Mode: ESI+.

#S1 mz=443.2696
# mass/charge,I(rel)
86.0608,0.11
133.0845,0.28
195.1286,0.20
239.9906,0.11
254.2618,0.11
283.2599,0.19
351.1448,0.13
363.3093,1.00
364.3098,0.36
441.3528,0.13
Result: Precursor loses SO3 to 363.3093. Fragments with one fitting formula: 86.0608 C4H8NO+. No formula scored well. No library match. Retention time: 6.1 min.

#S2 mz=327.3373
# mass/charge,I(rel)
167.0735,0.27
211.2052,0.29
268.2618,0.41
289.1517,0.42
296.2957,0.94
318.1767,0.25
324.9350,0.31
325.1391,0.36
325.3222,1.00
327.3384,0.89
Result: Precursor loses C3H9N to 268.2618. No formula scored well. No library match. Retention time: 5.8 min.

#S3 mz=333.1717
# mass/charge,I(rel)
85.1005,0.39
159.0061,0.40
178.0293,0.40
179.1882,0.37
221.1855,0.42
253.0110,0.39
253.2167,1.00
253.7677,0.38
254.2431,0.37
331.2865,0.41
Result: Tentative composition C14H30NaO5S+. This scan alone may not settle the call. Some main peaks are unassigned, so the spectrum may be mixed. Retention time: 5.8 min.

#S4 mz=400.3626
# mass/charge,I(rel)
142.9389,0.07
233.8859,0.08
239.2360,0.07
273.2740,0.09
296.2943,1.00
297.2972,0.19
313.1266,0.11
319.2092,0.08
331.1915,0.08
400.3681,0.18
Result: Candidate ion formulas, none certain: C27H46NO+ (score 0.14, explains 24%). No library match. Retention time: 6.0 min.

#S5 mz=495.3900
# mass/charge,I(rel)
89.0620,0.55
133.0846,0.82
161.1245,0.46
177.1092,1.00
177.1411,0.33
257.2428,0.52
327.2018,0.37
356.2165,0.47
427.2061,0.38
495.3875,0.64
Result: Tentative composition C26H55O8+. This scan alone may not settle the call. Some main peaks are unassigned, so the spectrum may be mixed. Retention time: 6.8 min.

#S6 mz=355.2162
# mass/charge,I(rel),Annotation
89.0587,0.09,C4H9O2+
107.0703,1.00,C4H11O3+
154.0467,0.05,
187.0295,0.21,
275.2609,0.13,
276.2534,0.05,
296.2934,0.36,
322.3139,0.07,
353.2319,0.05,
355.2186,0.05,C16H35O6S+ precursor
Result: Tentative composition C16H35O6S+. Another ion of the same compound would help confirm this. (p = 0.65). Retention time: 6.0 min.

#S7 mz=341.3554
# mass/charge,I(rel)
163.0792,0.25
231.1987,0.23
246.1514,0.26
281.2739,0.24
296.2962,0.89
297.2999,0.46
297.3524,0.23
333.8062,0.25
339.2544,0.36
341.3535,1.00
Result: Tentative composition C21H45N2O+. Retention time: 5.9 min.

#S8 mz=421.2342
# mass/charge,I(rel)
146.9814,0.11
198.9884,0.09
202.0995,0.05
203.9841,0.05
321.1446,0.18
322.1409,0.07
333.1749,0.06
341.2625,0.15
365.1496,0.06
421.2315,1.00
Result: [M+Na]+ of C18H39O7P; best candidate, uncertain: Tri(butoxyethyl)phosphate, CCCCOCCOP(=O)(OCCOCCCC)OCCOCCCC. Retention time: 6.2 min.

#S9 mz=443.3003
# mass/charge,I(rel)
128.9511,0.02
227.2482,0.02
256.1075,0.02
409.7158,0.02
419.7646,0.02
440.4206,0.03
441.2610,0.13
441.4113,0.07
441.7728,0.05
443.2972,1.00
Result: No formula scored well. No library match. Retention time: 6.4 min.

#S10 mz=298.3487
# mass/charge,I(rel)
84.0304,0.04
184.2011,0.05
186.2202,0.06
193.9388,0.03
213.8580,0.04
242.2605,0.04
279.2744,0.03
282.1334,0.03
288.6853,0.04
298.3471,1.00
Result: Tentative composition C20H44N+. Retention time: 6.1 min.

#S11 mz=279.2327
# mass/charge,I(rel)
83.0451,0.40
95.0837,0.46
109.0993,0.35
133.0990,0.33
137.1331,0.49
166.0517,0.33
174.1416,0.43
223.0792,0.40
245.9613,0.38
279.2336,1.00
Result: Tentative composition C18H31O2+. This scan alone may not settle the call. Some main peaks are unassigned, so the spectrum may be mixed. Retention time: 6.0 min.

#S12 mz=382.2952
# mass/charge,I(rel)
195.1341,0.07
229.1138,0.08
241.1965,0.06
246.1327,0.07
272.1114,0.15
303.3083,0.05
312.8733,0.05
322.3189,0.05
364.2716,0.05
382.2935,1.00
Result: Tentative composition C20H41NNaO4+. Another ion of the same compound would help confirm this. Retention time: 6.0 min.

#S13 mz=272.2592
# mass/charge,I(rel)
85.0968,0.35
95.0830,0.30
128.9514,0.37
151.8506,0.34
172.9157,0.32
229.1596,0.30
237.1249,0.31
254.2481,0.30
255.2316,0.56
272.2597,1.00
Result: Tentative composition C16H34NO2+. Some main peaks are unassigned, so the spectrum may be mixed. Retention time: 6.1 min.

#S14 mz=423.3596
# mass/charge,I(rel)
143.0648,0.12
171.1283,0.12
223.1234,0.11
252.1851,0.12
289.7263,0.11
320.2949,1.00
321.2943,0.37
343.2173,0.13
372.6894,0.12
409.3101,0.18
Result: No formula scored well. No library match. Retention time: 5.8 min.

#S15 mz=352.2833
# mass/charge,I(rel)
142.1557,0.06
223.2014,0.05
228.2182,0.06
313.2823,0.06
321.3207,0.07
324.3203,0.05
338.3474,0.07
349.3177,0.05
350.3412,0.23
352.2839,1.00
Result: No formula scored well. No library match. Retention time: 6.4 min.

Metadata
Organism or sample type: Homo sapiens
Mass spectrometer: maXis
Method: C18 reverse phase, ESI positive, maXis
Material: hand skin swab
Extract: ethanol-water (1:1)
Clinical group: healthy
Project: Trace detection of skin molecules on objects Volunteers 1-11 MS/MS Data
